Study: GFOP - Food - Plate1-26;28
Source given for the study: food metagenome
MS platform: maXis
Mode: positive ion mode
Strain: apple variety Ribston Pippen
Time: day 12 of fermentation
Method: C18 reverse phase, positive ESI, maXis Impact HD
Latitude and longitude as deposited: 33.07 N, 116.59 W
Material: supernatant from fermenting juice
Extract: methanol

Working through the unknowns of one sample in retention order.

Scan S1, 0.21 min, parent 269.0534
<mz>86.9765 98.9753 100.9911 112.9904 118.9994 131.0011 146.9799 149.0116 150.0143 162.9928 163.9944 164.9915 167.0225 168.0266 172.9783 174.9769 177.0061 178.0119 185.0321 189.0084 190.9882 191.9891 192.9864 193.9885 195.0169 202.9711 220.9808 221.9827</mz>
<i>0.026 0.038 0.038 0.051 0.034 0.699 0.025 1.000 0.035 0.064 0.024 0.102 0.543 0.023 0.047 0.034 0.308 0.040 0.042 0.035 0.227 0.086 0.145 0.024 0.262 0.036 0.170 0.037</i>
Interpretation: Reads as metal adduct ion. Confidence 0.70.

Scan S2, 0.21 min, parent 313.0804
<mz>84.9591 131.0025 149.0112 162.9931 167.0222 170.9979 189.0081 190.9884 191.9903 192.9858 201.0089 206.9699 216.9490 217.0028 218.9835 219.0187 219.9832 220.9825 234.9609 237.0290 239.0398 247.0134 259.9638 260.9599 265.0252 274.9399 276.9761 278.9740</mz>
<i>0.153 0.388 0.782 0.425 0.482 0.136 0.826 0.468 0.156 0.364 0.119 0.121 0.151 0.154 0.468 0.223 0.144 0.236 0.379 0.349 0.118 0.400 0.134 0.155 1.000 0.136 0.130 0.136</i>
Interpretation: Reads as metal adduct ion. This scan alone may not settle the call. Confidence 0.81.

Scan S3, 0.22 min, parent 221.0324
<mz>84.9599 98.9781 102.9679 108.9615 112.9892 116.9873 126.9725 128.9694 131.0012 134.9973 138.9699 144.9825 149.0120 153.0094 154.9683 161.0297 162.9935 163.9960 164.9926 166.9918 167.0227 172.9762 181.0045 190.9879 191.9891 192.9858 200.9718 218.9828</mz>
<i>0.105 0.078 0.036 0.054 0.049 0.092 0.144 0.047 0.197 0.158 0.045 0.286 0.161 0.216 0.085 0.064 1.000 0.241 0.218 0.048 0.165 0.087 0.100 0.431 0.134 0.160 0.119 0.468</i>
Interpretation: Reads as calcium adduct ion (CaC7H12NO3Na+). Confidence 0.58.

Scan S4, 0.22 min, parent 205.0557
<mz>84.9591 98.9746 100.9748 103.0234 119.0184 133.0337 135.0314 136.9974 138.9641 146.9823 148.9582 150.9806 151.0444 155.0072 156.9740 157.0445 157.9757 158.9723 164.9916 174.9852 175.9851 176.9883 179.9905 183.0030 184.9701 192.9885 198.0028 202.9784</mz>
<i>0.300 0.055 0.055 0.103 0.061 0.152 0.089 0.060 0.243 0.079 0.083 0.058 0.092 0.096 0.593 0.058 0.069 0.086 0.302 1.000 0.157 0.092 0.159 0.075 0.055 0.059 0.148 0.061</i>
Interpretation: Reads as calcium adduct ion (CaC5H15N3OS+). Confidence 0.52.

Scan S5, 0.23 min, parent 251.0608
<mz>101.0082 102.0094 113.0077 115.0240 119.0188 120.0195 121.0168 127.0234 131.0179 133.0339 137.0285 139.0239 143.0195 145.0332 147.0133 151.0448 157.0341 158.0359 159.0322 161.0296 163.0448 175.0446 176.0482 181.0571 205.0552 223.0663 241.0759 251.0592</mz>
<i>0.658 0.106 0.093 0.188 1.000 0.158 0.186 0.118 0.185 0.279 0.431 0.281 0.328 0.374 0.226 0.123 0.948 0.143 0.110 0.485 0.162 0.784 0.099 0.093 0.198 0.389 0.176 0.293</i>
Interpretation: Losses from the precursor: CO to 223.0663, CH2O2 to 205.0552, C5H8O4 to 119.0188.

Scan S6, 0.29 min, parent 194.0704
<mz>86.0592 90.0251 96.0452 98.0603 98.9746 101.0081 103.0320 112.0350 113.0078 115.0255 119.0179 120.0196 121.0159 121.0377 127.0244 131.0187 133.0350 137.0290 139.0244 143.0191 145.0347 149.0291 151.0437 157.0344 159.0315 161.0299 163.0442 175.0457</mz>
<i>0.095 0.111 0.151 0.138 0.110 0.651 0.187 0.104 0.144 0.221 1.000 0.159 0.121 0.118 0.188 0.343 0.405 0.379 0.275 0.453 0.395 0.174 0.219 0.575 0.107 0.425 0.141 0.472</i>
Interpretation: Fragments with one fitting formula: 98.0603 C5H8NO+.

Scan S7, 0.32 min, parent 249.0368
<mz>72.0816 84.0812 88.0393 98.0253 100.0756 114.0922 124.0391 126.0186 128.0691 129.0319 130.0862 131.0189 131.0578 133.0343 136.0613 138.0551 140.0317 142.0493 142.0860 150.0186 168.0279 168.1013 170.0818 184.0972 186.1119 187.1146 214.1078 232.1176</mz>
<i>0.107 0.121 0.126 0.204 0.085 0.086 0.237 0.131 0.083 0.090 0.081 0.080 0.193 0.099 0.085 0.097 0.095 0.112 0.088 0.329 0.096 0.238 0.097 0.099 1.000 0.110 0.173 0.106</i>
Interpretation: Fragments with one fitting formula: 142.0493 C6H8NO3+, 126.0186 C5H4NO3+, 88.0393 C3H6NO2+.

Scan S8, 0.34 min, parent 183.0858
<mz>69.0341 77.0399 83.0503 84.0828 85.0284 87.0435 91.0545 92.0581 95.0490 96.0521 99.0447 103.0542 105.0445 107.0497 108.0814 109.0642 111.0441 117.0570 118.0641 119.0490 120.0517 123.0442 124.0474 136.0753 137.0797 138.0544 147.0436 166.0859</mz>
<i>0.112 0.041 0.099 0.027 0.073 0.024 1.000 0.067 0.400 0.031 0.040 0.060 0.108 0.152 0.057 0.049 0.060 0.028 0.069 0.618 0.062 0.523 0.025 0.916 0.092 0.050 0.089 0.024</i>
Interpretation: Ion formula C6H15O6+; adduct and structure open. Some main peaks are unassigned, so the spectrum may be mixed.

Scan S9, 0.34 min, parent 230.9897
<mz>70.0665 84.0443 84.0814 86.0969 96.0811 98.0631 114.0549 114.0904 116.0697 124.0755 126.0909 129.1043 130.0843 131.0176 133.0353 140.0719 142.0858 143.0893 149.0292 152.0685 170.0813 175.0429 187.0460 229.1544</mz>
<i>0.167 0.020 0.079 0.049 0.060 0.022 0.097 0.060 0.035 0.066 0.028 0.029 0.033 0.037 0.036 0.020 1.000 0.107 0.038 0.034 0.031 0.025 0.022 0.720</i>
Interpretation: Unknown.

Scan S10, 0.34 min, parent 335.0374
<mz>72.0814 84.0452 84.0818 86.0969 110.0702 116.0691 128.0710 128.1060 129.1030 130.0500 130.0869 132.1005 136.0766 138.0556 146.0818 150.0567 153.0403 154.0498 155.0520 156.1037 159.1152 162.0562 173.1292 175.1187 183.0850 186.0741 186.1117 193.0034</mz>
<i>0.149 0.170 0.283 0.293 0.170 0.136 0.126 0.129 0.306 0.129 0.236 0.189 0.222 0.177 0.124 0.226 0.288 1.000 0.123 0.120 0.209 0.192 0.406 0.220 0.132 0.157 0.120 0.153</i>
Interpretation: Fragments with one fitting formula: 154.0498 C7H8NO3+, 130.0869 C6H12NO2+, 130.0500 C5H8NO3+, 128.0710 C6H10NO2+, 110.0702 C5H8N3+, 86.0969 C5H12N+, 84.0452 C4H6NO+, 72.0814 C4H10N+.

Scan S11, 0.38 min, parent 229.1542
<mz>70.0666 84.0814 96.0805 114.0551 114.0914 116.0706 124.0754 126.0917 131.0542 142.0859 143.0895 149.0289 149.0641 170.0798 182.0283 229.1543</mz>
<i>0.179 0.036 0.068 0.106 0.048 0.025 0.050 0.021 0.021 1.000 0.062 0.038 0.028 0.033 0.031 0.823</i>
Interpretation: [M]+ of C11H21N2O3; best candidate, uncertain: Tmap, CC(C(=O)N1CCCC1C(=O)[O-])[N+](C)(C)C. Confidence 0.67.
Ranked candidates: Tmap, CC(C(=O)N1CCCC1C(=O)[O-])[N+](C)(C)C as [M]+ (0.67); C[N+](C)(C)CCC(=O)N1CCCC1C(=O)O as [M]+ (in silico) (0.03); other (0.30)
Peak formulas, by exact mass: 229.1543 C11H21N2O3+ (precursor); 142.0859 C7H12NO2+; 124.0754 C7H10NO+; 114.0914 C6H12NO+; 114.0551 C5H8NO2+; 96.0805 C6H10N+

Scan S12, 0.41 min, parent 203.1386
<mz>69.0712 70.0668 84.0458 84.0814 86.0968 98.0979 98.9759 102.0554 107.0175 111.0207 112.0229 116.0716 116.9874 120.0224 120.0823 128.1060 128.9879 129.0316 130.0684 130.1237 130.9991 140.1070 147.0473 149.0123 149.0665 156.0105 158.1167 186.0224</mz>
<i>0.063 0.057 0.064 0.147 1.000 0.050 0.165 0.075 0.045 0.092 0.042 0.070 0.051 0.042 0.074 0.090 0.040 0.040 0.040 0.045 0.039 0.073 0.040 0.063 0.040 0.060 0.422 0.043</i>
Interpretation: Likely formula C9H18N2O3 ([M+H]+, ion C9H19N2O3+). Confidence 0.89.
Peak formulas, by exact mass: 158.1167 C8H16NO2+; 140.1070 C8H14NO+; 128.1060 C7H14NO+; 102.0554 C4H8NO2+; 86.0968 C5H12N+; 84.0814 C5H10N+

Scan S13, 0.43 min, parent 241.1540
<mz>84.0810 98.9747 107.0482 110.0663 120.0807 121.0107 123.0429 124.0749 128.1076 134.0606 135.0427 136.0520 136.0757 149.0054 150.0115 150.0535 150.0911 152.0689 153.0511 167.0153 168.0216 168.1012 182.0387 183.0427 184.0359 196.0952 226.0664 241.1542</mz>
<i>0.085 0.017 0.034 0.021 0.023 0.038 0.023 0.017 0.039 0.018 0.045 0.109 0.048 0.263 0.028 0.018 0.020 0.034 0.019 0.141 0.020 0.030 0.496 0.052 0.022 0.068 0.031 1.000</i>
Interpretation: Ion formula C12H21N2O3+; adduct and structure open. This scan alone may not settle the call.

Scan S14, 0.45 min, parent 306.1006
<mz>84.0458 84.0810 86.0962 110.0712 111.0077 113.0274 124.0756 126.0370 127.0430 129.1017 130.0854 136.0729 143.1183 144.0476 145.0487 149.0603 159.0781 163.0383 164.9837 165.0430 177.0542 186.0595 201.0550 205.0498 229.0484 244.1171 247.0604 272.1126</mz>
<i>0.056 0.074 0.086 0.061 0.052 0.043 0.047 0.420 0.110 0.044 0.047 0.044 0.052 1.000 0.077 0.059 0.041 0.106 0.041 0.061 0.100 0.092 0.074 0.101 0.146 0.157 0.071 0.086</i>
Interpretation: Likely formula C12H19NO6S ([M+H]+, ion C12H20NO6S+). Confidence 0.89.
Ranked candidates for C12H19NO6S [M+H]+: Cc1ncsc1CCOC1OC(CO)C(O)C(O)C1O (in silico) (0.20); other (0.80)
Peak formulas, by exact mass: 272.1126 C12H18NO6+; 244.1171 C11H18NO5+; 205.0498 C11H9O4+; 201.0550 C12H9O3+; 177.0542 C10H9O3+; 163.0383 C9H7O3+; 149.0603 C9H9O2+; 144.0476 C6H10NOS+; 130.0854 C6H12NO2+; 126.0370 C6H8NS+; 124.0756 C7H10NO+; 111.0077 C5H3O3+; 86.0962 C5H12N+; 84.0810 C5H10N+

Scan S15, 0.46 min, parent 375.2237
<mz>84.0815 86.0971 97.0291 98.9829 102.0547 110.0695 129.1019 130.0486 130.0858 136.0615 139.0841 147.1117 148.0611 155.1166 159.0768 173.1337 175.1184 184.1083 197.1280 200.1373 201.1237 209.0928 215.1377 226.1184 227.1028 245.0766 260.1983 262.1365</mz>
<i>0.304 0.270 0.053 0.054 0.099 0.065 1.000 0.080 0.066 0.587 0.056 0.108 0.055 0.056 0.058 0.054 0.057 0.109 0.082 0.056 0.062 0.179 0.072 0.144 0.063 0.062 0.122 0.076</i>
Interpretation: Best ion formula, uncertain: C16H31N4O6+. This scan alone may not settle the call. Confidence 0.58.
Peak formulas, by exact mass: 245.0766 C9H13N2O6+; 227.1028 C10H15N2O4+; 226.1184 C10H16N3O3+; 215.1377 C10H19N2O3+; 201.1237 C9H17N2O3+; 197.1280 C10H17N2O2+; 184.1083 C8H14N3O2+; 175.1184 C6H15N4O2+; 159.0768 C6H11N2O3+; 148.0611 C5H10NO4+; 147.1117 C6H15N2O2+; 130.0858 C6H12NO2+; 129.1019 C6H13N2O+; 102.0547 C4H8NO2+; 97.0291 C5H5O2+; 86.0971 C5H12N+; 84.0815 C5H10N+

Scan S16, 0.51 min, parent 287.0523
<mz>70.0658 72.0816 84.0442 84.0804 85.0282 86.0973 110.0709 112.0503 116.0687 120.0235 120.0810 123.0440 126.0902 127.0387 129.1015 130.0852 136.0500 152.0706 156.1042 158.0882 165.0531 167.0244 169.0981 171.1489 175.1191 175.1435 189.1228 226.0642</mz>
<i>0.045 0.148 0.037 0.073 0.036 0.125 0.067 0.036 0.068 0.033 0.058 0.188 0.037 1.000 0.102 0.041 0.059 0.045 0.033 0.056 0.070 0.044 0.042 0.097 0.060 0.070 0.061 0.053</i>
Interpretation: Fragments with one fitting formula: 110.0709 C5H8N3+, 84.0804 C5H10N+, 72.0816 C4H10N+.

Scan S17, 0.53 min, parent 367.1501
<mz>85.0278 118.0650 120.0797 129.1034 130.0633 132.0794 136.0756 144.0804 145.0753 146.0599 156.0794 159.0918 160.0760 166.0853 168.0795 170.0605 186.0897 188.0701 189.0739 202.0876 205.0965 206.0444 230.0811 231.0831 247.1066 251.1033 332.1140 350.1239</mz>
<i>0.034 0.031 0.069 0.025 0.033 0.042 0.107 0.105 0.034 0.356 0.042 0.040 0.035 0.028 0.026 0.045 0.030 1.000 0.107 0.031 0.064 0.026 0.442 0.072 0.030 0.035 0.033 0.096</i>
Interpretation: Tentatively 1-beta-D-Glucopyranosyl-L-tryptophan, NC(Cc1cn(C2OC(CO)C(O)C(O)C2O)c2ccccc12)C(=O)O or a related isomer (C17H22N2O7, [M+H]+). Confidence 0.62.
Ranked candidates for C17H22N2O7 [M+H]+: Tryptophan 2-C-mannoside, NC(Cc1c(C2OC(CO)C(O)C(O)C2O)[nH]c2ccccc12)C(=O)O (0.29); 1-beta-D-Glucopyranosyl-L-tryptophan, NC(Cc1cn(C2OC(CO)C(O)C(O)C2O)c2ccccc12)C(=O)O (0.09); NC(Cc1c[nH]c2ccccc12)C(=O)OC1C(O)OC(CO)C(O)C1O (0.04); other (0.58)
Peak formulas, by exact mass: 350.1239 C17H20NO7+; 230.0811 C13H12NO3+; 205.0965 C11H13N2O2+; 188.0701 C11H10NO2+; 170.0605 C11H8NO+; 159.0918 C10H11N2+; 146.0599 C9H8NO+; 144.0804 C10H10N+; 136.0756 C8H10NO+

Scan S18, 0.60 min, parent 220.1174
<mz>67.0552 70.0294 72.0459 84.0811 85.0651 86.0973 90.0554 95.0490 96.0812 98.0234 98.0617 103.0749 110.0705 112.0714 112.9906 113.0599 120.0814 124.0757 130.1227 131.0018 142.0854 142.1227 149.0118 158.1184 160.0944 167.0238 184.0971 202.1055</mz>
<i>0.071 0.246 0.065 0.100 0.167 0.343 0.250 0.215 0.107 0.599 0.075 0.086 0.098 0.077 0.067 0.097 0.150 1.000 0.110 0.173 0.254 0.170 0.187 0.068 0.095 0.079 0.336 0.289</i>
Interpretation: [M+H]+ of C9H17NO5; best candidate, uncertain: pantothenic acid, CC(C)(CO)C(O)C(=O)NCCC(=O)O. Confidence 0.64.
Ranked candidates for C9H17NO5 [M+H]+: pantothenic acid, CC(C)(CO)C(O)C(=O)NCCC(=O)O (0.64); 3-[(3,5-dihydroxy-3-methylpentanoyl)amino]propanoic acid, CC(O)(CCO)CC(=O)NCCC(=O)O (0.08); 3-[(2,4-dihydroxy-4-methylpentanoyl)amino]propanoic acid, CC(C)(O)CC(O)C(=O)NCCC(=O)O (0.04); 3-[(2,5-dihydroxy-4-methylpentanoyl)amino]propanoic acid, CC(CO)CC(O)C(=O)NCCC(=O)O (0.04); other (0.20)
Peak formulas, by exact mass: 184.0971 C9H14NO3+; 142.1227 C8H16NO+; 142.0854 C7H12NO2+; 130.1227 C7H16NO+; 124.0757 C7H10NO+; 113.0599 C6H9O2+; 103.0749 C5H11O2+; 98.0234 C4H4NO2+; 96.0812 C6H10N+; 95.0490 C6H7O+; 90.0554 C3H8NO2+; 86.0973 C5H12N+; 85.0651 C5H9O+; 84.0811 C5H10N+; 70.0294 C3H4NO+

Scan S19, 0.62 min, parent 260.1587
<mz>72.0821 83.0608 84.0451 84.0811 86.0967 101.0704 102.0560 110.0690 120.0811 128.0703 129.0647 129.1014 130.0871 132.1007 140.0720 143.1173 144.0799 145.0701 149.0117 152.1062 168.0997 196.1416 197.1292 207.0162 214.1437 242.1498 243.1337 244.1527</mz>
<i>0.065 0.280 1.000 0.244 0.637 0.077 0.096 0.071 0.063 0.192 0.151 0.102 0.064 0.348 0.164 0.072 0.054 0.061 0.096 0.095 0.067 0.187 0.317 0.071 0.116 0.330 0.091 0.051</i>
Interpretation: Tentatively Gln-Leu, CC(C)CC(NC(=O)C(N)CCC(N)=O)C(=O)O or a related isomer (C11H21N3O4, [M+H]+). Class: Carboxylic acids and derivatives. Confidence 0.51.
Ranked candidates for C11H21N3O4 [M+H]+: Gln-Leu, CC(C)CC(NC(=O)C(N)CCC(N)=O)C(=O)O (0.51); Gln-Ile, CCC(C)C(NC(=O)C(N)CCC(N)=O)C(=O)O (0.05); other (0.44)
Peak formulas, by exact mass: 243.1337 C11H19N2O4+; 242.1498 C11H20N3O3+; 197.1292 C10H17N2O2+; 152.1062 C9H14NO+; 144.0799 C10H10N+; 143.1173 C7H15N2O+; 132.1007 C6H14NO2+; 129.1014 C6H13N2O+; 129.0647 C5H9N2O2+; 128.0703 C6H10NO2+; 101.0704 C4H9N2O+; 86.0967 C5H12N+; 84.0811 C5H10N+; 84.0451 C4H6NO+; 83.0608 C4H7N2+
